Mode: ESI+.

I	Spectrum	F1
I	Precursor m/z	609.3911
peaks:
241.086: 6 = C15H13O3+
259.097: 21 = C15H15O4+
271.097: 32 = C16H15O4+
273.112: 100 = C16H17O4+
274.116: 18
Result: Tentatively COc1cc(CNC(=O)CCCCC=CC(C)C)cc(-c2cc(CNC(=O)CCCCC=CC(C)C)cc(OC)c2O)c1O (C36H52N2O6, [M+H]+). Confidence 0.54. Retention time: 7.6 min.
Ranked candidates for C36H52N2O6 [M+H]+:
  COc1cc(CNC(=O)CCCCC=CC(C)C)cc(-c2cc(CNC(=O)CCCCC=CC(C)C)cc(OC)c2O)c1O (0.54)
  COc1c(O)ccc(CNC(=O)CCCCC=CC(C)C)c1-c1c(CNC(=O)CCCCC=CC(C)C)ccc(O)c1OC (0.06)
  COc1cc(CNC(=O)CCCCC=CC(C)C)cc(-c2c(CNC(=O)CCCCC=CC(C)C)ccc(O)c2OC)c1O (0.06)
  COc1cc(CNC(=O)CCCCC=CC(C)C)ccc1Oc1cc(CNC(=O)CCCCC=CC(C)C)cc(OC)c1O (0.05)
  not listed (0.29)

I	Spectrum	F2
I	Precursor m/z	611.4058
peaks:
259.097: 36 = C15H15O4+
271.097: 83 = C16H15O4+
272.099: 12
273.112: 100 = C16H17O4+
274.116: 24
442.255: 12
443.266: 6
Result: Likely 6'',7''-dihydro-5',5'''-dicapsaicin, COc1cc(CNC(=O)CCCCC=CC(C)C)cc(-c2cc(CNC(=O)CCCCCCC(C)C)cc(OC)c2O)c1O (C36H54N2O6, [M+H]+). Confidence 0.72. Retention time: 7.8 min.
Ranked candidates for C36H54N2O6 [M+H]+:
  6'',7''-dihydro-5',5'''-dicapsaicin, COc1cc(CNC(=O)CCCCC=CC(C)C)cc(-c2cc(CNC(=O)CCCCCCC(C)C)cc(OC)c2O)c1O (0.72)
  not listed (0.28)

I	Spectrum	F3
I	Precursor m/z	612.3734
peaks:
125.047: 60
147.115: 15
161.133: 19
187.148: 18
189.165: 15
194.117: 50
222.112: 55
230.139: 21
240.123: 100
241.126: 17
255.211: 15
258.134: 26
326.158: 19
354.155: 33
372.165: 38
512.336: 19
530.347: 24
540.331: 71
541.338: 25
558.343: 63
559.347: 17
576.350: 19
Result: Tentative formulas, best first: C32H54NO10+ (89% of fragment height). Under C32H54NO10+: fragments: 576.350 C32H50NO8+, 558.343 C32H48NO7+, 541.338 C29H49O9+, 540.331 C32H46NO6+, 530.347 C31H48NO6+, 512.336 C31H46NO5+, 372.165 C17H26NO8+, 354.155 C17H24NO7+, 326.158 C16H24NO6+, 258.134 C12H20NO5+, 255.211 C19H27+, 240.123 C12H18NO4+, 230.139 C11H20NO4+, 222.112 C12H16NO3+, 194.117 C11H16NO2+, 187.148 C14H19+, 161.133 C12H17+. Neutral losses: 2 H2O to 576.350. Retention time: 5.4 min.

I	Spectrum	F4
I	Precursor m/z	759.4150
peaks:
85.029: 25 = C4H5O2+
109.102: 23 = C8H13+
121.101: 17 = C9H13+
127.038: 27 = C6H7O3+
129.054: 59 = C6H9O3+
135.117: 30 = C10H15+
145.049: 30 = C6H9O4+
147.066: 44 = C6H11O4+
149.132: 28 = C11H17+
159.118: 18
161.132: 28 = C12H17+
163.148: 19 = C12H19+
201.162: 19
215.177: 20
269.227: 36 = C20H29+
271.242: 100 = C20H31+
272.244: 22
381.282: 24
399.287: 41
400.292: 18
417.302: 70
418.300: 25
Result: C38H63O15+; most likely C38H62O15 as [M+H]+. No structure assigned. Confidence 0.84. Retention time: 5.6 min.

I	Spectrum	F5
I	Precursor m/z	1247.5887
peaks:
85.029: 6 = C4H5O2+
111.044: 5 = C6H7O2+
127.039: 5 = C6H7O3+
129.054: 37 = C6H9O3+
145.049: 24 = C6H9O4+
147.065: 91 = C6H11O4+
148.068: 5
163.060: 34 = C6H11O5+
239.091: 9 = C12H15O5+
255.086: 10 = C12H15O6+
257.101: 9 = C12H17O6+
271.242: 10 = C20H31+
273.097: 35 = C12H17O7+
275.113: 11 = C12H19O7+
293.123: 46 = C12H21O8+
294.126: 6
309.118: 100 = C12H21O9+
310.122: 14
325.113: 38 = C12H21O10+
326.117: 5
455.174: 7 = C18H31O13+
471.171: 16 = C18H31O14+
Result: [M+H]+ of C56H94O30; a weak lead is C=CC(C)(CCC=C(C)CCC=C(C)CCC=C(C)COC1OC(COC2OC(C)C(O)C(O)C2O)C(OC2OC(C)C(OC3OC(CO)C(O)C(O)C3O)C(O)C2O)C(O)C1O)OC1OC(CO)C(O)C(O)C1OC1OC(CO)C(O)C(O)C1O or something close to it. Confidence 0.52. Retention time: 4.9 min.
Ranked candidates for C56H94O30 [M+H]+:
  C=CC(C)(CCC=C(C)CCC=C(C)CCC=C(C)COC1OC(COC2OC(C)C(O)C(O)C2O)C(O)C(OC2OC(C)C(O)C(O)C2O)C1OC1OC(CO)C(O)C(O)C1O)OC1OC(CO)C(O)C(O)C1OC1OC(CO)C(O)C(O)C1O (0.30)
  C=CC(C)(CCC=C(C)CCC=C(C)CCC=C(C)COC1OC(COC2OC(C)C(O)C(O)C2O)C(OC2OC(C)C(OC3OC(CO)C(O)C(O)C3O)C(O)C2O)C(O)C1O)OC1OC(CO)C(O)C(O)C1OC1OC(CO)C(O)C(O)C1O (0.23)
  C=CC(C)(CCC=C(C)CCC=C(C)CCC=C(C)COC1OC(COC2OC(C)C(O)C(O)C2O)C(OC2OC(C)C(O)C(O)C2O)C(O)C1O)OC1OC(CO)C(OC2OC(CO)C(O)C(O)C2O)C(O)C1OC1OC(CO)C(O)C(O)C1O (0.06)
  not listed (0.41)

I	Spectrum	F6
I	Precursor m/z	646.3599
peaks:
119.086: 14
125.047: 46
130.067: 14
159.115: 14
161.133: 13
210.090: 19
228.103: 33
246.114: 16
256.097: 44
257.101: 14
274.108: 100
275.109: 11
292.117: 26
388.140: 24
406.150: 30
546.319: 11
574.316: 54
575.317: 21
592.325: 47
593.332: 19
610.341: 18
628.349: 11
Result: Neutral losses: H2O to 628.349. Fragments with one fitting formula: 161.133 C12H17+, 119.086 C9H11+. Retention time: 5.6 min.

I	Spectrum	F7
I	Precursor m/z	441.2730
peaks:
93.070: 7 = C7H9+
124.113: 100 = C8H14N+
125.117: 7
223.161: 5
426.348: 5
438.188: 5
441.273: 77 = precursor
Result: C24H38N2NaO4+; most likely C24H38N2O4 as [M+Na]+. No structure assigned. Another ion of the same compound would help confirm this. Confidence 0.78. Retention time: 6.3 min.

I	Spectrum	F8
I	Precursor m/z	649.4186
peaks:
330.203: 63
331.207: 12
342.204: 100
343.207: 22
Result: Tentative formulas, best first: C37H58N2NaO6+ (100% of fragment height). Retention time: 6.5 min.

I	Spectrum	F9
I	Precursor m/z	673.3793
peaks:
287.111: 14
409.195: 4
409.258: 44
410.262: 15
411.257: 4 = C19H39O9+
427.267: 6
673.375: 100 = precursor
Result: C32H58NaO13+; most likely C32H58O13 as [M+Na]+. No structure assigned. Confidence 0.76. Retention time: 7.8 min.

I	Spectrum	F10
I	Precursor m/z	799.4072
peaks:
85.027: 1
129.054: 2 = C6H9O3+
145.051: 2
147.065: 2 = C6H11O4+
149.133: 1 = C11H17+
161.130: 1
163.146: 1
175.147: 1 = C13H19+
201.164: 1 = C15H21+
272.244: 1
275.114: 1
289.248: 1
293.125: 1
326.156: 1
399.185: 2 = C16H31O11+
408.194: 2 = C25H28O5+•
408.690: 1
409.196: 2
493.137: 1
653.363: 1
797.391: 6
799.409: 100 = precursor
Result: C38H64NaO16+; most likely C38H64O16 as [M+Na]+. No structure assigned. Another ion of the same compound would help confirm this. Confidence 0.80. Retention time: 5.0 min.

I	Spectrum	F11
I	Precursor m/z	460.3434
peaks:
93.071: 6
97.029: 2 = C5H5O2+
107.085: 4 = C8H11+
109.102: 3
119.087: 6
121.101: 6 = C9H13+
124.111: 40 = C8H14N+
125.117: 3
133.101: 5 = C10H13+
142.123: 33 = C8H16NO+
143.127: 5
147.119: 3
149.133: 4 = C11H17+
159.117: 4 = C12H15+
161.132: 4 = C12H17+
189.163: 3 = C14H21+
199.149: 3 = C15H19+
238.141: 6
239.153: 8
255.207: 4
283.206: 3 = C20H27O+
460.343: 100 = precursor
Result: Tentative composition C28H46NO4+. Confidence 0.53. Retention time: 5.4 min.

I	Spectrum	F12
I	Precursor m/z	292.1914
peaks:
122.038: 5
123.043: 35 = C7H7O2+
137.060: 100 = C8H9O2+
138.063: 11
Result: The ion is C17H26NO3+. A better scan would help confirm this. Confidence 0.94. Retention time: 5.8 min.

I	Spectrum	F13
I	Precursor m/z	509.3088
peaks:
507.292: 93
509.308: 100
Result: Tentative composition C26H46NaO8+. Retention time: 5.1 min.

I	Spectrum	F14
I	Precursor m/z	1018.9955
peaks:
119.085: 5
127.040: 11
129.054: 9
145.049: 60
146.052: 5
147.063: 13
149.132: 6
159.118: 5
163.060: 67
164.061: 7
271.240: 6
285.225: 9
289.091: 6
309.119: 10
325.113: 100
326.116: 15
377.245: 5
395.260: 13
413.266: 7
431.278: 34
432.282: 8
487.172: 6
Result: Fragments with one fitting formula: 149.132 C11H17+, 119.085 C9H11+. Retention time: 5.5 min.

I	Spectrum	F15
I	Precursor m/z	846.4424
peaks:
119.085: 82 = C9H11+
120.089: 7
129.055: 4 = C6H9O3+
135.080: 33 = C9H11O+
147.065: 7 = C6H11O4+
281.139: 29 = C15H21O5+
282.142: 5
415.212: 100 = C24H31O6+
416.215: 27
417.218: 4
437.194: 66 = C26H29O6+
438.197: 8
Result: Tentative composition C48H64NO12+. Another ion of the same compound would help confirm this. Confidence 0.69. Retention time: 6.3 min.

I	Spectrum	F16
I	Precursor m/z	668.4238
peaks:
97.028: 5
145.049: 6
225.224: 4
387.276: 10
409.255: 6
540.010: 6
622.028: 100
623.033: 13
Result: Tentative composition C32H62NO13+. A better scan would help confirm this. Some main peaks are unassigned, so the spectrum may be mixed. Retention time: 7.8 min.

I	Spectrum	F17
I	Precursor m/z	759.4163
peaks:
85.029: 32 = C4H5O2+
109.101: 22 = C8H13+
121.101: 20 = C9H13+
129.054: 47 = C6H9O3+
133.100: 27
145.100: 26
147.064: 45 = C6H11O4+
147.118: 26
149.133: 20 = C11H17+
159.116: 23
161.135: 30
173.133: 19 = C13H17+
175.148: 31 = C13H19+
187.149: 25 = C14H19+
189.165: 20
199.147: 22
201.163: 19 = C15H21+
213.163: 23 = C16H21+
239.091: 29 = C12H15O5+
269.226: 100 = C20H29+
270.230: 23
287.237: 69 = C20H31O+
Result: C38H63O15+; most likely C38H62O15 as [M+H]+. No structure assigned. Confidence 0.81. Retention time: 4.7 min.

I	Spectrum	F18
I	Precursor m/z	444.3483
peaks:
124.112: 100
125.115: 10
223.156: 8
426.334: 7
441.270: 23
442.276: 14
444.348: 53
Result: Tentative formulas, best first: C28H46NO3+ (53% of fragment height). If right, neutral C28H45NO3, [M+H]+. Under C28H46NO3+: peaks explained: 426.334 C28H44NO2+, 124.112 C8H14N+. Retention time: 6.2 min.

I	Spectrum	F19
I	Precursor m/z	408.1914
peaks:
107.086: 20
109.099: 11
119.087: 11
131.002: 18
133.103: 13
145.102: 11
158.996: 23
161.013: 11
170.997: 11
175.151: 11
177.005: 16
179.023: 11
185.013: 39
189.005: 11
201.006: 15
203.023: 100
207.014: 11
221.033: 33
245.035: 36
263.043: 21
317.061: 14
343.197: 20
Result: Fragments with one fitting formula: 107.086 C8H11+. Retention time: 5.0 min.

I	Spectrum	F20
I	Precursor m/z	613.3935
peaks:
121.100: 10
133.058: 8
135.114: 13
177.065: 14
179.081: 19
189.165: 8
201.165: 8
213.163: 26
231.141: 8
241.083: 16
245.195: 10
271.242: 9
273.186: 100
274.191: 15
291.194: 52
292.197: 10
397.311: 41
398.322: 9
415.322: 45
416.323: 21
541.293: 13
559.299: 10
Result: Fragments with one fitting formula: 121.100 C9H13+. Retention time: 5.1 min.

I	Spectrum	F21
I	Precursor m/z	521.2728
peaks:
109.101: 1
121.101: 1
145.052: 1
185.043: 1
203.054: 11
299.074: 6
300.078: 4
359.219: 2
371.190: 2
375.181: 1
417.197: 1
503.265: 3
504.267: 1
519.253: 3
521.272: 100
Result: Neutral losses: C6H10O5 to 359.219. Fragments with one fitting formula: 121.101 C9H13+, 109.101 C8H13+. Retention time: 5.3 min.

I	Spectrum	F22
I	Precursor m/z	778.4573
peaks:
85.030: 26
109.101: 22 = C8H13+
111.044: 21 = C6H7O2+
119.086: 20 = C9H11+
121.100: 22 = C9H13+
129.055: 81 = C6H9O3+
147.065: 66 = C6H11O4+
147.118: 16 = C11H15+
149.132: 26 = C11H17+
161.132: 17 = C12H17+
163.060: 19 = C6H11O5+
163.148: 31 = C12H19+
175.149: 15
177.164: 22 = C13H21+
201.162: 19
215.179: 45 = C16H23+
239.089: 29
257.104: 17 = C15H15NO3+•
271.240: 100
272.245: 25
275.112: 22 = C12H19O7+
293.124: 35 = C12H21O8+
Result: C38H68NO15+; most likely C38H64O15 as [M+NH4]+. No structure assigned. Class: Prenol lipids. Confidence 0.99. Retention time: 5.7 min.

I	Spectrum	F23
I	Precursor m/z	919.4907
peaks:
85.029: 7 = C4H5O2+
91.039: 9 = C3H7O3+
127.039: 15 = C6H7O3+
145.049: 62 = C6H9O4+
146.053: 5
163.060: 96 = C6H11O5+
164.064: 6
271.205: 10 = C19H27O+
289.216: 27 = C19H29O2+
290.220: 6
325.113: 14 = C12H21O10+
397.312: 5
415.321: 76 = C27H43O3+
416.325: 23
433.332: 100 = C27H45O4+
434.335: 29
435.339: 4
595.384: 4 = C33H55O9+
Result: [M+H]+ of C45H74O19; a weak lead is CC1CCC2(OC1)OC1CC3C4CCC5CC(OC6OC(CO)C(OC7OC(CO)C(O)C(O)C7O)C(O)C6OC6OC(CO)C(O)C(O)C6O)C(O)CC5(C)C4CCC3(C)C1C2C or something close to it. Confidence 0.52. Retention time: 6.1 min.
Ranked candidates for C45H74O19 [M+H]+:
  CC1=C(CCC(C)COC2OC(CO)C(O)C(O)C2O)OC2CC3C4CCC5CC(OC6OC(CO)C(O)C(O)C6OC6OC(CO)C(O)C(O)C6O)C(O)CC5(C)C4CCC3(C)C12 (0.04)
  CC1CCC2(OC1)OC1CC3C4CCC5CC(OC6OC(CO)C(O)C(OC7OC(CO)C(O)C(O)C7OC7OC(CO)C(O)C(O)C7O)C6O)C(O)CC5(C)C4CCC3(C)C1C2C (0.04)
  CC1CCC2(OC1)OC1CC3C4CCC5CC(OC6OC(CO)C(OC7OC(CO)C(O)C(O)C7O)C(O)C6OC6OC(CO)C(O)C(O)C6O)C(O)CC5(C)C4CCC3(C)C1C2C (0.03)
  not listed (0.89)

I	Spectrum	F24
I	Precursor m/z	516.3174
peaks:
97.029: 22 = C5H5O2+
109.029: 20 = C6H5O2+
109.102: 22 = C8H13+
119.085: 32 = C9H11+
121.101: 100 = C9H13+
127.039: 26 = C6H7O3+
133.102: 22 = C10H13+
145.100: 32 = C11H13+
147.115: 25
149.132: 36 = C11H17+
159.116: 32 = C12H15+
161.132: 39 = C12H17+
187.146: 21
189.164: 55 = C14H21+
201.163: 20 = C15H21+
203.053: 26
205.197: 46
227.178: 20
255.212: 43
283.205: 40 = C20H27O+
301.215: 24
445.258: 22 = C26H37O6+ (H9NO3 lost)
Result: Tentative composition C26H46NO9+. Confidence 0.70. Retention time: 5.3 min.

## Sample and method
Source given for the study: food metagenome
Instrument: maXis
Study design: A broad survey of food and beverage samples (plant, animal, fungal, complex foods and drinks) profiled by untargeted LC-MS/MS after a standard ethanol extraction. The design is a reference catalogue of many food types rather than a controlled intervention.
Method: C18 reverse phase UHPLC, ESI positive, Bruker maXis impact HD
Material: Hot_pepper_sauce
Setting: solid material, frozen
Food category: food_source_plant
Extract: ethanol-water (19:1)
Project: GFOP - Food - Beverage - Data set 1
Tags: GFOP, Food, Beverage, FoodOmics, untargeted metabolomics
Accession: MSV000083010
